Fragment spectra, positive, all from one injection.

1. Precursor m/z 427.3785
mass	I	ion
331.995	33
325.243	31
307.140	32
269.213	66
258.785	36
164.920	127
147.066	49	C6H11O4+
144.964	26
129.055	678	C6H9O3+
128.953	157
111.044	1000	C6H7O2+
101.060	472	C5H9O2+
94.070	29
Interpretation: Ion C26H51O4+, likely [M+H]+ of C26H50O4; structure open. Confidence 0.98. RT = 284 s.
Structure candidates for C26H50O4 [M+H]+, most likely first: bis(8-methylnonyl) hexanedioate, CC(C)CCCCCCCOC(=O)CCCCC(=O)OCCCCCCCC(C)C: 21%; didecyl hexanedioate, CCCCCCCCCCOC(=O)CCCCC(=O)OCCCCCCCCCC: 8%; bis(5-methyl-2-propan-2-ylhexyl) hexanedioate, CC(C)CCC(COC(=O)CCCCC(=O)OCC(CCC(C)C)C(C)C)C(C)C: 3%; not listed: 68%

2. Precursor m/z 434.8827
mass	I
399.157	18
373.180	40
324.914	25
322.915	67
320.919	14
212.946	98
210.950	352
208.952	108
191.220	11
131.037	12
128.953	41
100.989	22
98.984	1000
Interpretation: Likely inorganic or metal-containing ion. Confidence 0.80. RT = 293 s

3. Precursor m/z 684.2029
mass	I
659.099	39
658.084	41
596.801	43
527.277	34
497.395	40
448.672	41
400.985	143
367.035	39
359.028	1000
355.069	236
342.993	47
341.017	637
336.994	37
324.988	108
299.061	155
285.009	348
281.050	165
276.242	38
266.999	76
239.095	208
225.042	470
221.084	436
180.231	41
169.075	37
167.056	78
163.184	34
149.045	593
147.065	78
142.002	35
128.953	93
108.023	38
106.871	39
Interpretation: Small ions: 167.056 C6H7N4O2+, 149.045 C5H9O5+. RT = 294 s

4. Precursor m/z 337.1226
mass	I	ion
337.122	1000	C24H17O2+ (precursor)
319.111	16
309.127	53	C23H17O+ (CO lost)
293.132	16
291.117	29
259.075	264	C18H11O2+ (C6H6 lost)
231.080	495	C17H11O+
215.084	14
203.083	9
163.016	9
105.034	100	C7H5O+
91.054	847	C7H7+
Interpretation: Ion formula probably C24H17O2+. Confidence 0.51. RT = 307 s

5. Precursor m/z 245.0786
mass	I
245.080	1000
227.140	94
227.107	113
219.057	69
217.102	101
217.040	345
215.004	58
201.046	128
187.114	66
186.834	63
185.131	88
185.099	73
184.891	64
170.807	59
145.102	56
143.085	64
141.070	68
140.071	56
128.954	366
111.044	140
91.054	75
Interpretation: Small ions: 145.102 C11H13+, 140.071 C7H10NO2+, 91.054 C7H7+. RT = 311 s

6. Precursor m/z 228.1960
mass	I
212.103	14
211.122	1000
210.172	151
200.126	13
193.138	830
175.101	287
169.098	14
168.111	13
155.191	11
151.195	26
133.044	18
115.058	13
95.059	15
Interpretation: Ion formula probably C13H26NO2+. This scan alone may not settle the call. Much of the strong signal is not assigned to this ion. RT = 320 s

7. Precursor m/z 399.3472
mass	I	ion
299.161	328
288.095	32
261.309	35
260.153	40
255.196	134	C15H27O3+
206.779	46
199.073	1000
182.846	42
177.091	31
168.987	34
147.065	44	C6H11O4+
143.011	106
129.055	683	C6H9O3+
128.953	54
113.129	36
111.044	804	C6H7O2+
101.096	77	C6H13O+
101.060	302	C5H9O2+
Interpretation: The ion is C24H47O4+. Confidence 0.97. RT = 321 s

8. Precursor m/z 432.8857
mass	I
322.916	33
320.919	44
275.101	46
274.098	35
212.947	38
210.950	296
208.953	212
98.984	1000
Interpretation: Likely inorganic or metal-containing ion. Confidence 0.80. RT = 325 s

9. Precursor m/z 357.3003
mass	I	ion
357.297	64	C21H41O4+ (precursor)
341.661	44
328.956	37
328.923	37
316.857	103
311.139	79
293.132	73
287.116	65
287.007	115
273.972	39
244.059	161
243.057	111
215.783	43
212.016	46
177.023	154
159.012	54
136.942	50
115.039	1000	C5H7O3+
111.892	36
105.070	98	C8H9+
105.034	352	C7H5O+
Interpretation: Ion formula probably C21H41O4+. This scan alone may not settle the call. Confidence 0.80. RT = 335 s

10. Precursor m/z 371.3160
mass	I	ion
355.069	112
329.086	59
311.003	69
285.010	168
268.263	194
223.261	34
216.935	42
209.075	41
195.036	547
181.007	36
147.065	160	C6H11O4+
138.994	38
133.087	40
129.055	902	C6H9O3+
128.954	62
120.982	39
116.968	105
111.044	1000	C6H7O2+
106.050	33
105.034	193	C7H5O+
101.060	499	C5H9O2+
Interpretation: Tentatively Di(2-ethylhexyl) adipate, CCCCC(CC)COC(=O)CCCCC(=O)OCC(CC)CCCC or a related isomer (C22H42O4, [M+H]+). Confidence 0.69. RT = 344 s.
Structure candidates for C22H42O4 [M+H]+, most likely first: Di(2-ethylhexyl) adipate, CCCCC(CC)COC(=O)CCCCC(=O)OCC(CC)CCCC: 38%; Dioctyl adipate, CCCCCCCCOC(=O)CCCCC(=O)OCCCCCCCC: 5%; not listed: 57%

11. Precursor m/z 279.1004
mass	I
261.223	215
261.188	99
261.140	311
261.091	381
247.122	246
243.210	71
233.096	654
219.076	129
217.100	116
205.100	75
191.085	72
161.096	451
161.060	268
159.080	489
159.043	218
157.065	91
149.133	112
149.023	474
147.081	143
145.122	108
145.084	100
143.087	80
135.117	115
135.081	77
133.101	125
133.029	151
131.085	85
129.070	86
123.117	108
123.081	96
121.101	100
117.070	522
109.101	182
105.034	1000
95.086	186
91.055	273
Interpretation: Precursor loses H2O to 261.091, CH2O2 to 233.096. Small ions: 135.117 C10H15+, 135.081 C9H11O+, 133.101 C10H13+, 129.070 C10H9+, 123.117 C9H15+, 123.081 C8H11O+, 121.101 C9H13+, 117.070 C9H9+, 109.101 C8H13+, 95.086 C7H11+, 91.055 C7H7+. RT = 346 s

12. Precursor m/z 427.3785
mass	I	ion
398.184	29
391.095	29
364.947	23
269.210	32
223.973	27
221.806	32
164.920	42
147.064	45	C6H11O4+
136.061	27
129.055	635	C6H9O3+
128.954	46
127.926	25
111.044	1000	C6H7O2+
101.060	516	C5H9O2+
Interpretation: Ion C26H51O4+, likely [M+H]+ of C26H50O4; structure open. Confidence 0.99. RT = 352 s.
Structure candidates for C26H50O4 [M+H]+, most likely first: bis(8-methylnonyl) hexanedioate, CC(C)CCCCCCCOC(=O)CCCCC(=O)OCCCCCCCC(C)C: 21%; didecyl hexanedioate, CCCCCCCCCCOC(=O)CCCCC(=O)OCCCCCCCCCC: 8%; bis(5-methyl-2-propan-2-ylhexyl) hexanedioate, CC(C)CCC(COC(=O)CCCCC(=O)OCC(CCC(C)C)C(C)C)C(C)C: 3%; not listed: 68%

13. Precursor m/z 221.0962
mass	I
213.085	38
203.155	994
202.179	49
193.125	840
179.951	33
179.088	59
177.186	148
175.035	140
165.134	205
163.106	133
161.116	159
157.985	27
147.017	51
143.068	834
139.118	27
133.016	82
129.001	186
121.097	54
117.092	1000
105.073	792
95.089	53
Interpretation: The ion is C16H13O+. This scan alone may not settle the call. Much of the strong signal is not assigned to this ion. RT = 354 s

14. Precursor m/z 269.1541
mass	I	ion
251.200	260
251.137	43
251.111	36
250.180	107
239.919	227
233.191	36
229.923	793
223.114	37
215.179	66
211.912	73
210.099	36
209.097	35
209.059	57
205.195	53
184.888	56
175.152	59
174.149	133
151.075	150	C9H11O2+
149.132	61	C11H17+
149.060	47	C9H9O2+
135.117	52	C10H15+
135.080	41	C9H11O+
133.065	339	C9H9O+
131.086	102	C10H11+
128.954	186
125.096	55	C8H13O+
123.117	60	C9H15+
121.102	62	C9H13+
121.065	41	C8H9O+
119.086	343	C9H11+
109.101	84	C8H13+
107.086	45	C8H11+
105.034	354	C7H5O+
97.101	51	C7H13+
95.086	75	C7H11+
91.054	1000	C7H7+
Interpretation: Ion formula probably C18H21O2+. Confidence 0.59. RT = 371 s

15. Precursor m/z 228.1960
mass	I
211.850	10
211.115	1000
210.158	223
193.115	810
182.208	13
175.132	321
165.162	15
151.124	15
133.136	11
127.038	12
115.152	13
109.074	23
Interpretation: Ion formula probably C13H26NO2+. Much of the strong signal is not assigned to this ion. RT = 379 s

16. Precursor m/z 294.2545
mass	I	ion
294.255	202	C17H32N3O+ (precursor)
278.081	54
277.077	327
276.197	17
276.134	10
234.125	11
224.176	203	C12H22N3O+ (C5H10 lost)
212.175	33
195.149	663	C11H19N2O+ (C6H13N lost)
154.097	1000	C7H12N3O+
142.097	308	C6H12N3O+
127.087	23
125.071	22
113.071	268	C5H9N2O+
105.034	52	C7H5O+
91.054	17
Interpretation: Ion formula probably C17H32N3O+. Confidence 0.50. RT = 380 s

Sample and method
Source: Homo sapiens
Mass spectrometer: LTQ Orbitrap Velos
Run details: method: lipidomics LC-MS/MS, positive mode, C18 column, LTQ Orbitrap Velos; extract: MPLEx chloroform/methanol, organic phase (lipids); treatment: mock infection; strain: Calu-3; material: cultured lung cells, lipid extract; time: 0 h
Data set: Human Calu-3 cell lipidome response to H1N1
